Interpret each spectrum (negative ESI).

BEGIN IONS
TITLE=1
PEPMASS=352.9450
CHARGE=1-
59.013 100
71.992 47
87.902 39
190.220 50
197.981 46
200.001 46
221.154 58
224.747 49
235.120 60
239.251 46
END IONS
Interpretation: Probably not a sample metabolite as such: salt cluster ion, C6H12O10PK2-. A better scan would help confirm this. (p = 0.91) The spectrum may be mixed. Observed at 7.2 min. Energy setting: 35.

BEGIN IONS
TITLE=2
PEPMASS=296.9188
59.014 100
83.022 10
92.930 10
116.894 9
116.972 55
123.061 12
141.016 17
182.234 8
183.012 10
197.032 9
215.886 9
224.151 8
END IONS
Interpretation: Probably not a sample metabolite as such: salt cluster ion, C3H8O9PK2-. A better scan would help confirm this. (p = 0.93) The spectrum may be mixed. Observed at 7.2 min. Energy setting: 35.

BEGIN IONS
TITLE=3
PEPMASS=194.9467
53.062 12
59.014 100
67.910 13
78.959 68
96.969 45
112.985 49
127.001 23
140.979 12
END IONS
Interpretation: Likely inorganic or metal-containing ion. (p = 0.80). Observed at 7.2 min. Energy setting: 35.

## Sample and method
Organism or sample type: Vibrio cholerae
MS platform: Thermo Fusion Orbitrap
Method: hilic neg
Strain: N16961 background
Material: bacterial cells
Run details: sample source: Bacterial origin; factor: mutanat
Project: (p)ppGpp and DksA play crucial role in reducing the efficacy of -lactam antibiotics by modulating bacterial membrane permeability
